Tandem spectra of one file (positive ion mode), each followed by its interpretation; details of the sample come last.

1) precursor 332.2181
strong (>30%): 86.0963 [C5H12N+] 173.1283 [C8H17N2O2+] 201.1231 [C9H17N2O3+]
medium (5-30%): 60.0445 [C2H6NO+] 72.0807 [C4H10N+] 87.0552 [C3H7N2O+] 128.1068 [C7H14NO+] 132.1018 [C6H14NO2+]
weak (<5%): 69.0697 [C5H9+]
Result: Tentatively Ser-Ile-Leu, CCC(C)C(NC(=O)C(N)CO)C(=O)NC(CC(C)C)C(=O)O or a related isomer (C15H29N3O5, [M+H]+). Likely class: Carboxylic acids and derivatives. Retention 4.0 min.
Possible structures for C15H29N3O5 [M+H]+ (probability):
  16% Ser-Ile-Ile, CCC(C)C(NC(=O)C(NC(=O)C(N)CO)C(C)CC)C(=O)O
  10% Ser-Ile-Leu, CCC(C)C(NC(=O)C(N)CO)C(=O)NC(CC(C)C)C(=O)O
  4% Ser-Leu-Leu, CC(C)CC(NC(=O)C(CC(C)C)NC(=O)C(N)CO)C(=O)O
  4% Ser-Leu-Ile, CCC(C)C(NC(=O)C(CC(C)C)NC(=O)C(N)CO)C(=O)O
  66% not listed

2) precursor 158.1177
strong (>30%): 56.0497 [C3H6N+] 86.0963 [C5H12N+ (C3H4O2 lost)] 112.1119 [C7H14N+ (CH2O2 lost)]
medium (5-30%): 55.9346 69.0698 [C5H9+ (C3H7NO2 lost)] 70.0651 [C4H8N+ (C4H8O2 lost)] 102.0548 [C4H8NO2+ (C4H8 lost)] 128.9506 130.1224 [C7H16NO+ (CO lost)] 158.1174 [C8H16NO2+ precursor]
Result: Likely formula C8H15NO2 ([M+H]+, ion C8H16NO2+). Retention 4.0 min.
Possible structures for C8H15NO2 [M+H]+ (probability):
  13% 2-(ethenylamino)-4-methylpentanoic acid, C=CNC(CC(C)C)C(=O)O
  4% 2-methyl-4-(2-methylpropyl)-1,3-oxazolidin-5-one, CC(C)CC1NC(C)OC1=O
  83% not listed

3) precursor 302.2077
strong (>30%): 86.0963 [C5H12N+] 143.1177 [C7H15N2O+] 171.1125 [C8H15N2O2+]
medium (5-30%): 69.0698 [C5H9+] 75.0552 [C2H7N2O+] 132.1017 [C6H14NO2+]
Result: Tentatively Gly-Leu-Ile, CCC(C)C(NC(=O)C(CC(C)C)NC(=O)CN)C(=O)O or a related isomer (C14H27N3O4, [M+H]+). Retention 4.0 min.
Possible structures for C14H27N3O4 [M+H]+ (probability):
  17% Gly-Ile-Ile, CCC(C)C(NC(=O)C(NC(=O)CN)C(C)CC)C(=O)O
  5% Gly-Leu-Ile, CCC(C)C(NC(=O)C(CC(C)C)NC(=O)CN)C(=O)O
  4% Gly-Ile-Leu, CCC(C)C(NC(=O)CN)C(=O)NC(CC(C)C)C(=O)O
  74% not listed

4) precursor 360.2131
strong (>30%): 86.0963 [C5H12N+] 201.1231 [C9H17N2O3+]
medium (5-30%): 69.0698 [C5H9+] 88.0392 [C3H6NO2+] 132.1018 [C6H14NO2+] 141.1020 [C7H13N2O+] 156.1018 [C8H14NO2+] 183.1125 [C9H15N2O2+] 200.1390 [C9H18N3O2+] 229.1179 [C10H17N2O4+]
Result: Tentatively Leu-Asp-Ile, CCC(C)C(NC(=O)C(CC(=O)O)NC(=O)C(N)CC(C)C)C(=O)O or a related isomer (C16H29N3O6, [M+H]+). Retention 4.0 min.
Possible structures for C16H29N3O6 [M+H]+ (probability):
  13% Ile-Asp-Ile, CCC(C)C(N)C(=O)NC(CC(=O)O)C(=O)NC(C(=O)O)C(C)CC
  8% Leu-Asp-Ile, CCC(C)C(NC(=O)C(CC(=O)O)NC(=O)C(N)CC(C)C)C(=O)O
  6% Ile-Asp-Leu, CCC(C)C(N)C(=O)NC(CC(=O)O)C(=O)NC(CC(C)C)C(=O)O
  6% Leu-Asp-Leu, CC(C)CC(N)C(=O)NC(CC(=O)O)C(=O)NC(CC(C)C)C(=O)O
  67% not listed

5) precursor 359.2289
strong (>30%): 86.0963 [C5H12N+] 200.1392 [C9H18N3O2+]
medium (5-30%): 87.0552 [C3H7N2O+] 98.0235 [C4H4NO2+] 132.1018 [C6H14NO2+] 138.0910 [C8H12NO+] 141.1021 [C7H13N2O+] 155.1177 [C8H15N2O+] 183.1127 [C9H15N2O2+] 228.1340 [C10H18N3O3+]
Result: Tentatively Asn-Leu-Ile, CCC(C)C(NC(=O)C(CC(C)C)NC(=O)C(N)CC(N)=O)C(=O)O or a related isomer (C16H30N4O5, [M+H]+). Likely class: Polypeptides. Retention 4.1 min.
Possible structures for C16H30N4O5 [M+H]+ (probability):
  10% Asn-Ile-Ile, CCC(C)C(NC(=O)C(NC(=O)C(N)CC(N)=O)C(C)CC)C(=O)O
  4% Asn-Ile-Leu, CCC(C)C(NC(=O)C(N)CC(N)=O)C(=O)NC(CC(C)C)C(=O)O
  4% Asn-Leu-Ile, CCC(C)C(NC(=O)C(CC(C)C)NC(=O)C(N)CC(N)=O)C(=O)O
  82% not listed

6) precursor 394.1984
strong (>30%): 86.0963 [C5H12N+] 120.0807 [C8H10N+]
medium (5-30%): 69.0699 [C5H9+] 70.0651 [C4H8N+] 72.0807 [C4H10N+] 136.0756 [C8H10NO+] 166.0861 [C9H12NO2+] 201.1232 [C9H17N2O3+] 229.1180 [C10H17N2O4+] 281.1127 [C13H17N2O5+]
Result: Likely formula C19H27N3O6 ([M+H]+, ion C19H28N3O6+). Retention 4.1 min.
Possible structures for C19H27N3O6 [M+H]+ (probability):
  30% Ile-Asp-Phe, CCC(C)C(N)C(=O)NC(CC(=O)O)C(=O)NC(Cc1ccccc1)C(=O)O
  12% Leu-Asp-Phe, CC(C)CC(N)C(=O)NC(CC(=O)O)C(=O)NC(Cc1ccccc1)C(=O)O
  58% not listed

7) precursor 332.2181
strong (>30%): 86.0963 [C5H12N+] 173.1283 [C8H17N2O2+] 201.1231 [C9H17N2O3+]
medium (5-30%): 60.0445 [C2H6NO+] 87.0552 [C3H7N2O+] 128.1068 [C7H14NO+] 132.1018 [C6H14NO2+]
Result: Tentatively Ser-Ile-Leu, CCC(C)C(NC(=O)C(N)CO)C(=O)NC(CC(C)C)C(=O)O or a related isomer (C15H29N3O5, [M+H]+). Likely class: Carboxylic acids and derivatives. Retention 4.1 min.
Possible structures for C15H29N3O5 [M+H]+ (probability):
  16% Ser-Ile-Ile, CCC(C)C(NC(=O)C(NC(=O)C(N)CO)C(C)CC)C(=O)O
  10% Ser-Ile-Leu, CCC(C)C(NC(=O)C(N)CO)C(=O)NC(CC(C)C)C(=O)O
  4% Ser-Leu-Leu, CC(C)CC(NC(=O)C(CC(C)C)NC(=O)C(N)CO)C(=O)O
  4% Ser-Leu-Ile, CCC(C)C(NC(=O)C(CC(C)C)NC(=O)C(N)CO)C(=O)O
  66% not listed

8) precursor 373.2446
strong (>30%): 86.0963 [C5H12N+] 242.1494 [C11H20N3O3+]
medium (5-30%): 83.0602 [C4H7N2+] 84.0443 [C4H6NO+] 131.1178 [C6H15N2O+] 132.1018 [C6H14NO2+] 196.1442 [C10H18N3O+] 197.1283 [C10H17N2O2+] 225.1228 [C11H17N2O3+]
weak (<5%): 243.1335 [C11H19N2O4+]
Result: Tentatively Gln-Leu-Ile, CCC(C)C(NC(=O)C(CC(C)C)NC(=O)C(N)CCC(N)=O)C(=O)O or a related isomer (C17H32N4O5, [M+H]+). Likely class: Carboxylic acids and derivatives. Retention 4.1 min.

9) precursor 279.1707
strong (>30%): 86.0963 [C5H12N+] 120.0807 [C8H10N+]
medium (5-30%): 149.0232 [C8H5O3+] 166.0862 [C9H12NO2+] 201.0462 219.0565 279.1697 [C15H23N2O3+ precursor]
weak (<5%): 103.0542 [C8H7+]
Result: Tentatively H-Ile-Phe, CCC(C)C(N)C(=O)NC(Cc1ccccc1)C(=O)O or a related isomer (C15H22N2O3, [M+H]+). Likely class: Carboxylic acids and derivatives. Retention 4.1 min.
Possible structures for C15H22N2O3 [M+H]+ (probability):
  12% H-Leu-Phe-OH, CC(C)CC(N)C(=O)NC(Cc1ccccc1)C(=O)O
  6% H-Phe-Leu-OH, CC(C)CC(NC(=O)C(N)Cc1ccccc1)C(=O)O
  5% H-Ile-Phe, CCC(C)C(N)C(=O)NC(Cc1ccccc1)C(=O)O
  3% Phenylalanylisoleucine, CCC(C)C(NC(=O)C(N)Cc1ccccc1)C(=O)O
  74% not listed

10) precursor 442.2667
strong (>30%): 70.0651 [C4H8N+] 72.0807 [C4H10N+] 86.0963 [C5H12N+] 137.0596 [C8H9O2+] 229.1543 [C11H21N2O3+]
medium (5-30%): 107.0491 [C7H7O+] 193.0858 [C11H13O3+] 206.1176 [C12H16NO2+] 214.1183 [C9H16N3O3+] 442.2693 [C20H36N5O6+ precursor]
Result: Likely formula C20H35N5O6 ([M+H]+, ion C20H36N5O6+). A better scan would help confirm this. Retention 4.1 min.
Possible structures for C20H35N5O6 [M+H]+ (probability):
  9% CCC(C)C(NC(=O)C1CCCN1C(=O)C(NC(=O)C(N)CC(N)=O)C(C)C)C(=O)O (in silico)
  5% CC(C)CC(NC(=O)C1CCCN1C(=O)C(NC(=O)C(N)CC(N)=O)C(C)C)C(=O)O (in silico)
  86% not listed

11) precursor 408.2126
strong (>30%): 86.0963 [C5H12N+] 243.1334 [C11H19N2O4+]
medium (5-30%): 69.0699 [C5H9+] 84.0443 [C4H6NO+] 102.0548 [C4H8NO2+] 120.0807 [C8H10N+] 166.0860 [C9H12NO2+] 215.1388 [C10H19N2O3+] 231.1124 [C13H15N2O2+] 277.1178 [C14H17N2O4+]
Result: Tentatively Ile-Glu-Phe, CCC(C)C(N)C(=O)NC(CCC(=O)O)C(=O)NC(Cc1ccccc1)C(=O)O or a related isomer (C20H29N3O6, [M+H]+). Retention 4.1 min.
Possible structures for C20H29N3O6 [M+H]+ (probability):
  34% Ile-Glu-Phe, CCC(C)C(N)C(=O)NC(CCC(=O)O)C(=O)NC(Cc1ccccc1)C(=O)O
  9% Leu-Glu-Phe, CC(C)CC(N)C(=O)NC(CCC(=O)O)C(=O)NC(Cc1ccccc1)C(=O)O
  4% Glu-Ile-Phe, CCC(C)C(NC(=O)C(N)CCC(=O)O)C(=O)NC(Cc1ccccc1)C(=O)O
  53% not listed

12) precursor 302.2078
strong (>30%): 86.0963 [C5H12N+] 143.1177 [C7H15N2O+]
medium (5-30%): 132.1019 [C6H14NO2+] 171.1126 [C8H15N2O2+]
Result: Tentatively Gly-Leu-Ile, CCC(C)C(NC(=O)C(CC(C)C)NC(=O)CN)C(=O)O or a related isomer (C14H27N3O4, [M+H]+). Retention 4.1 min.
Possible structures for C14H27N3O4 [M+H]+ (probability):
  17% Gly-Ile-Ile, CCC(C)C(NC(=O)C(NC(=O)CN)C(C)CC)C(=O)O
  5% Gly-Leu-Ile, CCC(C)C(NC(=O)C(CC(C)C)NC(=O)CN)C(=O)O
  4% Gly-Ile-Leu, CCC(C)C(NC(=O)CN)C(=O)NC(CC(C)C)C(=O)O
  74% not listed

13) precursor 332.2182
strong (>30%): 86.0963 [C5H12N+] 173.1283 [C8H17N2O2+] 201.1232 [C9H17N2O3+]
medium (5-30%): 60.0445 [C2H6NO+] 87.0552 [C3H7N2O+] 128.1067 [C7H14NO+] 132.1018 [C6H14NO2+]
weak (<5%): 69.0698 [C5H9+] 203.1275
Result: Tentatively Ser-Ile-Leu, CCC(C)C(NC(=O)C(N)CO)C(=O)NC(CC(C)C)C(=O)O or a related isomer (C15H29N3O5, [M+H]+). Likely class: Carboxylic acids and derivatives. Retention 4.1 min.
Possible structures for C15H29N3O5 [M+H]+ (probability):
  16% Ser-Ile-Ile, CCC(C)C(NC(=O)C(NC(=O)C(N)CO)C(C)CC)C(=O)O
  10% Ser-Ile-Leu, CCC(C)C(NC(=O)C(N)CO)C(=O)NC(CC(C)C)C(=O)O
  4% Ser-Leu-Leu, CC(C)CC(NC(=O)C(CC(C)C)NC(=O)C(N)CO)C(=O)O
  4% Ser-Leu-Ile, CCC(C)C(NC(=O)C(CC(C)C)NC(=O)C(N)CO)C(=O)O
  66% not listed

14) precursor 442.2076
strong (>30%): 137.0596 [C8H9O2+]
medium (5-30%): 70.0651 72.0807 86.0963 107.0490 [C7H7O+] 181.0856 [C10H13O3+] 229.1543
weak (<5%): 167.0699 [C9H11O3+] 206.1172 [C12H16NO2+]
Result: Likely formula C21H28O9 ([M+NH4]+, ion C21H32NO9+). Retention 4.1 min.

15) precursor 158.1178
strong (>30%): 56.0497 [C3H6N+] 86.0963 [C5H12N+ (C3H4O2 lost)] 112.1120 [C7H14N+ (CH2O2 lost)]
medium (5-30%): 55.9346 69.0699 [C5H9+ (C3H7NO2 lost)] 70.0650 [C4H8N+ (C4H8O2 lost)] 102.0549 [C4H8NO2+ (C4H8 lost)] 128.9506 130.1225 [C7H16NO+ (CO lost)] 158.1173 [C8H16NO2+ precursor]
Result: Likely formula C8H15NO2 ([M+H]+, ion C8H16NO2+). Retention 4.1 min.
Possible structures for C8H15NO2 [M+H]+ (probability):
  13% 2-(ethenylamino)-4-methylpentanoic acid, C=CNC(CC(C)C)C(=O)O
  4% 2-methyl-4-(2-methylpropyl)-1,3-oxazolidin-5-one, CC(C)CC1NC(C)OC1=O
  83% not listed

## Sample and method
Organism or sample type: Mus musculus
Mass spectrometer: Q Exactive
Dataset: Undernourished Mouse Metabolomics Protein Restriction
